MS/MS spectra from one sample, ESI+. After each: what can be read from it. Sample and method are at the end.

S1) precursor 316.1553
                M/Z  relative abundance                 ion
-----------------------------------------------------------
            91.0552                   4             C7H7+
           102.0915                   5          C5H12NO+
           115.0393                   6           C5H7O3+
           130.0861                   5         C6H12NO2+
           131.0023                   5
           156.0903                   8
           159.0676                   8         C10H9NO+•
           168.0865                   4
           184.0778                  16         C12H10NO+
           185.0843                  34        C12H11NO+•
           186.0896                  15
           195.0748                   4
           201.0672                   6
           208.0834                   5
           216.1018                  64        C13H14NO2+
           217.1017                   4           C17H13+
           237.0824                   4
           271.1666                   7
           284.0947                   5
           284.1298                  27        C17H18NO3+
           285.1357                  48       C17H19NO3+•
           286.1381                   8
           291.1210                   4
           316.1538                 100         precursor
Result: C18H22NO4+; most likely C18H21NO4 as [M+H]+. No structure assigned. RT 115 s.

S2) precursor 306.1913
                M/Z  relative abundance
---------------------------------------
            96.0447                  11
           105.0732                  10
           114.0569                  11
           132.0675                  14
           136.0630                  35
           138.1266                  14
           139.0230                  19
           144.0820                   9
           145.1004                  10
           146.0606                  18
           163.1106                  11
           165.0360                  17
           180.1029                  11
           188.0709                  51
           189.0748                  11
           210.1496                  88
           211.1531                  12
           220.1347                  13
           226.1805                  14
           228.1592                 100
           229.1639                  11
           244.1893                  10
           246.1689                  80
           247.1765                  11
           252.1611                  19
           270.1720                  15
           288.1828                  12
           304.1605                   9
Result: Losses from the precursor: H2O to 288.1828, 2 H2O to 270.1720, 3 H2O to 252.1611. By mass alone: 144.0820 C10H10N+. Formula: undetermined. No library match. RT 163 s.

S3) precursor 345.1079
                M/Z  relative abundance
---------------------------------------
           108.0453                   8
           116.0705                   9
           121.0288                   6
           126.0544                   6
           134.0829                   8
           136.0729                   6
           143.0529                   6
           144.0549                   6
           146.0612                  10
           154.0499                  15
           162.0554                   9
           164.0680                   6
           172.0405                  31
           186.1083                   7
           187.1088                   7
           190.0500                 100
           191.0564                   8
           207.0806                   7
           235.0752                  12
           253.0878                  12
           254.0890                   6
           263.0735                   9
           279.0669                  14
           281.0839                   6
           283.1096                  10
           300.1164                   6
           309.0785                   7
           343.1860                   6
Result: By mass alone: 116.0705 C5H10NO2+. Ranked ion formulas (unconfirmed): C17H17N2O6+ (score 0.21, explains 92%). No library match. RT 160 s.

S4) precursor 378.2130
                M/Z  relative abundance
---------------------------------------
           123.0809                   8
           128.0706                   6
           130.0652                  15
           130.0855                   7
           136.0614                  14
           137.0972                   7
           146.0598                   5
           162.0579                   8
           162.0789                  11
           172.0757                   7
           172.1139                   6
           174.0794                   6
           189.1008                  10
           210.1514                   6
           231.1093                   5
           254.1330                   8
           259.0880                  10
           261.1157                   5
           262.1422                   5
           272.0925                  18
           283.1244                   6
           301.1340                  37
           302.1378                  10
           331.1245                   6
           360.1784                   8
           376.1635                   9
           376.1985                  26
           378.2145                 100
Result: By mass alone: 172.1139 C12H14N+. Formula: undetermined. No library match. RT 173 s.

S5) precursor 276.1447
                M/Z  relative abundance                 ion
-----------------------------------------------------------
            84.0822                  10           C5H10N+
            87.0463                   7
            98.0609                  11           C5H8NO+
           100.0759                  16          C5H10NO+
           101.0602                  16           C5H9O2+
           112.0758                  16          C6H10NO+
           122.0612                   8           C7H8NO+
           123.0454                   9           C7H7O2+
           130.0871                   8         C6H12NO2+
           138.0920                  94          C8H12NO+
           139.0942                  10
           152.0705                   8
           156.1017                  18         C8H14NO2+
           158.1194                   8         C8H16NO2+
           160.0974                  15         C7H14NO3+
           161.0740                  10
           170.0617                   8
           176.0807                  16
           180.1030                  12        C10H14NO2+
           204.0863                  10
           214.0495                  28
           216.1230                 100        C10H18NO4+
           217.1245                   9
           232.0798                   8
           256.1568                   8
           258.0397                   7
           274.1631                  14
           276.1447                  12         precursor
Result: C12H22NO6+; most likely C12H21NO6 as [M+H]+. No structure assigned. RT 27 s.

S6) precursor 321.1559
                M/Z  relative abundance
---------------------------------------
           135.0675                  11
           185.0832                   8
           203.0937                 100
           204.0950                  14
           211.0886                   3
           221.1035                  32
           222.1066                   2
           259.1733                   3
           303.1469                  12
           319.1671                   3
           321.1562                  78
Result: Losses from the precursor: H2O to 303.1469. Ranked ion formulas (unconfirmed): C15H21N4O4+ (score 0.43, explains 74%). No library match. RT 161 s.

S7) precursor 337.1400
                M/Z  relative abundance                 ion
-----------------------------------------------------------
           110.0692                   5
           122.0592                   5
           136.0736                   5
           138.0918                   5          C8H12NO+
           139.0389                   9           C7H7O3+
           162.0563                   7          C9H8NO2+
           184.0767                   7         C12H10NO+
           198.0915                   7         C13H12NO+
           201.1018                   5
           213.1026                   5        C13H13N2O+
           215.1162                   8
           216.1031                  12        C13H14NO2+
           228.1022                  11        C14H14NO2+
           229.0987                  38       C13H13N2O2+
           243.1130                  16       C14H15N2O2+
           244.0964                  10
           246.1117                   7
           255.1141                   9       C15H15N2O2+
           256.1062                   6
           271.1084                  35       C15H15N2O3+
           272.1084                   6
           273.1242                  21       C15H17N2O3+
           274.1083                 100        C15H16NO4+
           275.1123                  13
           301.1185                  10       C16H17N2O4+
           302.1071                   7
           320.1134                   7        C16H18NO6+
           335.1624                   6
Result: C16H21N2O6+; most likely C16H20N2O6 as [M+H]+. No structure assigned. RT 179 s.

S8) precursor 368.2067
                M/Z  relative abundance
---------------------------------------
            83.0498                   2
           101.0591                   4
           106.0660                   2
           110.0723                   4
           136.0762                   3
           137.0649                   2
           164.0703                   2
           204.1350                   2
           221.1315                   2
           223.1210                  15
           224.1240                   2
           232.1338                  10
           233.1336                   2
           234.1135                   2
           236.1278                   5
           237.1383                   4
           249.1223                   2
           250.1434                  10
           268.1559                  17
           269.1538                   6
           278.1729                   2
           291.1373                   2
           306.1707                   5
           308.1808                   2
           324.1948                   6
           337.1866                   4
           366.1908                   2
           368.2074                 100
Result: Ranked ion formulas (unconfirmed): C19H30NO6+ (score 0.55, explains 84%). Under C19H30NO6+: fragments: 306.1707 C17H24NO4+, 269.1538 C18H21O2+, 268.1559 C14H22NO4+, 236.1278 C13H18NO3+, 234.1135 C13H16NO3+, 233.1336 C18H17+, 232.1338 C14H18NO2+, 83.0498 C5H7O+. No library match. RT 156 s.

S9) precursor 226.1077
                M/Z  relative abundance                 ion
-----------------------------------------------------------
            83.0518                   7
            97.0298                   7           C5H5O2+
           106.0699                  10
           109.0646                   7            C7H9O+
           118.0686                   7
           120.0422                   8
           120.0795                   7
           122.0938                   7
           123.0782                   9
           123.0937                  11
           124.0792                   8
           126.0557                 100          C6H8NO2+
           132.0773                   7
           134.0606                  18           C8H8NO+
           134.0931                   7
           135.0860                   7
           136.0742                  10
           138.0187                  11          C6H4NO3+
           138.0928                  12          C8H12NO+
           152.0692                  10
           160.1118                  14
           165.1028                   7
           178.0910                   8
           180.1005                   7
           185.0111                   8
           189.1012                   9
           203.0213                   8
           226.1070                  21         precursor
Result: C11H16NO4+; most likely C11H15NO4 as [M+H]+. No structure assigned. RT 54 s.

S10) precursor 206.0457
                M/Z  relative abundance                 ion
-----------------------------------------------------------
            70.0673                   6
            77.0405                   5
            91.0538                   5             C7H7+
            97.0661                   9
           104.0524                   7
           119.0617                   6
           126.0895                  13
           132.0455                  24           C8H6NO+
           160.0397                  40          C9H6NO2+
           161.1053                   6
           178.0511                 100          C9H8NO3+
           179.0539                  14
Result: [M+H]+ of C10H7NO4; best candidate, uncertain: xanthurenic acid, O=C(O)c1cc(O)c2cccc(O)c2n1. Class: Quinolines and derivatives. RT 57 s.
Structure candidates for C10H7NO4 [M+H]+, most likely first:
  64% xanthurenic acid, O=C(O)c1cc(O)c2cccc(O)c2n1
  4% 6-hydroxykynurenic acid, O=C(O)c1cc(=O)c2cc(O)ccc2[nH]1
  32% not listed

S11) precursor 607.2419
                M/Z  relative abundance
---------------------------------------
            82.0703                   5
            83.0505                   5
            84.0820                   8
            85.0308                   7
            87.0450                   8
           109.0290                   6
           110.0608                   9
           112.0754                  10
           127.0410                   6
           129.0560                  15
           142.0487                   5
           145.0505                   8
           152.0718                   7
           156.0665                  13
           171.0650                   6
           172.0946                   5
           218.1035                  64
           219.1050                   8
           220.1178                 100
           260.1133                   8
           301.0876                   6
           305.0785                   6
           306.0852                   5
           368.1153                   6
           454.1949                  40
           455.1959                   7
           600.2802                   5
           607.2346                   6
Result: By mass alone: 129.0560 C6H9O3+, 87.0450 C4H7O2+, 84.0820 C5H10N+, 83.0505 C5H7O+. Formula: undetermined. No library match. RT 150 s.

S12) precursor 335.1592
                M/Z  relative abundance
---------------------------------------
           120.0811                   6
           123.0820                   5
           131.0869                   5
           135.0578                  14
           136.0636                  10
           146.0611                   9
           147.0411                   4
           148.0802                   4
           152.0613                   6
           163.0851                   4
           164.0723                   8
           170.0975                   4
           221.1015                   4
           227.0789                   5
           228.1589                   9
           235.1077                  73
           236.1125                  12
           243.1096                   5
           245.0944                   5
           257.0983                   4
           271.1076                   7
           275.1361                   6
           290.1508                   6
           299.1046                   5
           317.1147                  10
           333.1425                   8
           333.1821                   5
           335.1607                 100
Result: By mass alone: 170.0975 C12H12N+, 131.0869 C10H11+, 123.0820 C8H11O+, 120.0811 C8H10N+. Formula: undetermined. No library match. RT 171 s.

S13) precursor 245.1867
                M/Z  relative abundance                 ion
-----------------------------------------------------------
            69.0724                   9
            79.0557                  16             C6H7+
            80.0590                   7
            81.0707                  10             C6H9+
            84.0821                   9           C5H10N+
            86.0979                  59           C5H12N+
            87.1004                   6
            91.0547                  12             C7H7+
            93.0703                   5             C7H9+
            96.0458                  55           C5H6NO+
            97.0483                   6
           102.0927                  10          C5H12NO+
           103.0549                 100             C8H7+
           104.0583                  11
           105.0708                   6             C8H9+
           107.0510                  25
           107.0857                   6            C8H11+
           108.0536                   6
           109.1021                   6            C8H13+
           121.0650                   7            C8H9O+
           131.0488                  23            C9H7O+
           131.0875                  11
           161.0806                   6
           197.0705                  12
           198.0741                   6
           199.0890                   6
           212.1627                   6
           215.0825                  10
Result: Best ion formula, uncertain: C12H25N2O3+. This spectrum alone may not be enough to confirm it. RT 157 s.

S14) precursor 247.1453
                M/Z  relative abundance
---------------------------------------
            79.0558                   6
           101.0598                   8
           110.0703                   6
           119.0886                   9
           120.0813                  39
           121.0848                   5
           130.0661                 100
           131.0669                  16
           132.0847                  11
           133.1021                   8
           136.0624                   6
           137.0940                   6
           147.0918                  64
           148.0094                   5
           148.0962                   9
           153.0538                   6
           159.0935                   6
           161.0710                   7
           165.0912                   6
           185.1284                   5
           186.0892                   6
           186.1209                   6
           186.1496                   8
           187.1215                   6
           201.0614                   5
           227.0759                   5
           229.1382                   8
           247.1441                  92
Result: Ranked ion formulas (unconfirmed): C14H19N2O2+ (score 0.65, explains 53%). Under C14H19N2O2+: peaks explained: 165.0912 C10H13O2+, 161.0710 C9H9N2O+, 159.0935 C10H11N2+, 147.0918 C9H11N2+, 133.1021 C10H13+, 130.0661 C9H8N+, 120.0813 C8H10N+, 101.0598 C5H9O2+, 79.0558 C6H7+. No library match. RT 172 s.

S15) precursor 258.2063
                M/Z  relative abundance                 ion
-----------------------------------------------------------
            70.0667                   6            C4H8N+
            79.0539                   4             C6H7+
            81.0711                   6             C6H9+
            87.0471                   5
            93.0681                   5
            95.0884                   6
           103.0548                   8             C8H7+
           105.0706                   7             C8H9+
           107.0860                   4            C8H11+
           109.0709                   4
           119.0863                  10            C9H11+
           123.0826                   8
           130.0683                   6
           138.0190                   6
           139.0227                   7
           165.1292                   5          C11H17O+
           186.0556                   5
           191.0644                   4
           219.0606                  10
           222.1856                  39         C14H24NO+
           223.1890                   8
           226.1567                  14
           231.0539                   6
           238.0867                   7
           239.0760                   9
           240.1958                 100        C14H26NO2+
           241.1989                  15
           258.2080                  21         precursor
Result: C14H28NO3+; most likely C14H27NO3 as [M+H]+. No structure assigned. RT 185 s.

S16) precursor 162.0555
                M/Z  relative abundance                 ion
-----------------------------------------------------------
            89.0381                   5             C7H5+
           106.0672                  11
           107.0504                  10            C7H7O+
           116.0493                  11            C8H6N+
           120.0440                   7           C7H6NO+
           134.0578                  13
           144.0447                   9           C9H6NO+
           162.0555                 100         precursor
Result: C9H8NO2+; most likely C9H7NO2 as [M+H]+. No structure assigned. RT 50 s.

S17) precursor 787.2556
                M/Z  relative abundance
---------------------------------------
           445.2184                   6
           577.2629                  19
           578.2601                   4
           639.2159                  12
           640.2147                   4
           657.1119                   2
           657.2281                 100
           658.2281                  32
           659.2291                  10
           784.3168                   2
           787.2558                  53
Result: Best ion formula, uncertain: C31H44N6O16P+. RT 162 s.

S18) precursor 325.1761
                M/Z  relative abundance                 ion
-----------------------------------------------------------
            84.0804                   6           C5H10N+
           101.0594                   7           C5H9O2+
           107.0866                   5            C8H11+
           108.0812                   6           C7H10N+
           112.0765                  11          C6H10NO+
           122.0632                   5
           123.0540                  10
           126.0554                  12          C6H8NO2+
           133.0764                   5           C8H9N2+
           146.0687                   6
           146.0944                   6
           157.0809                   5
           161.1022                   5
           163.0877                  12         C9H11N2O+
           166.0492                   5
           181.0947                  16
           182.0507                  11
           203.0810                   5
           207.1122                  32
           208.0289                   7
           210.0426                   5
           225.1248                  28       C11H17N2O3+
           259.1442                   7       C15H19N2O2+
           262.1358                   6
           287.1038                   5
           306.1753                   5
           307.1633                  12
           325.1762                 100         precursor
Result: C16H25N2O5+; most likely C16H24N2O5 as [M+H]+. No structure assigned. This scan alone may not settle the call. RT 173 s.
Structure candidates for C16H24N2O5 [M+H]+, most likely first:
  11% CC(C)(C)OC(=O)NC(CO)CNC(=O)OCc1ccccc1
  10% Z-DAP(BOC)-OL, CC(C)(C)OC(=O)NCC(CO)NC(=O)OCc1ccccc1
  79% not listed

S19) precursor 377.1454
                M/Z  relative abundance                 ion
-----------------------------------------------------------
           120.0833                   7
           125.0960                   4           C8H13O+
           136.0670                  10
           152.0708                   5         C8H10NO2+
           157.0781                   6          C10H9N2+
           172.0873                  18         C10H10N3+
           175.0786                   5
           190.0492                   4
           198.0644                   5
           200.0789                   6
           216.0776                  14       C11H10N3O2+
           243.0885                 100
           244.0928                  10
           245.0871                   5
           279.1385                   5
           301.1380                   8
           312.0898                   4
           316.1251                   5
           334.1450                   6
           342.1344                   5
           358.1478                   5
           358.2268                   5
           359.1387                   7       C17H19N4O5+
           360.1400                   5
           360.1800                   5
           361.1461                   6
           375.1735                   6
           377.1489                  31         precursor
Result: [M+H]+ of C17H20N4O6; best candidate, uncertain: Riboflavin, Cc1cc2nc3c(=O)[nH]c(=O)nc-3n(CC(O)C(O)C(O)CO)c2cc1C. Class: Pteridines and derivatives. RT 176 s.
Structure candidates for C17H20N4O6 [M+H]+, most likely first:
  58% Riboflavin, Cc1cc2nc3c(=O)[nH]c(=O)nc-3n(CC(O)C(O)C(O)CO)c2cc1C
  8% Cc1ccc2c(nc3c(=O)[nH]c(=O)nc-3n2CC(O)C(O)C(O)CO)c1C
  34% not listed

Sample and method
Species named by the depositors: Rhinoceros
Mass spectrometer: maXis
Preparation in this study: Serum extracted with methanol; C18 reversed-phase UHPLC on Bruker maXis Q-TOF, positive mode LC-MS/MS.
Material: serum
Extract: methanol
Data set: SD Zoo - Rhino serum - 2020
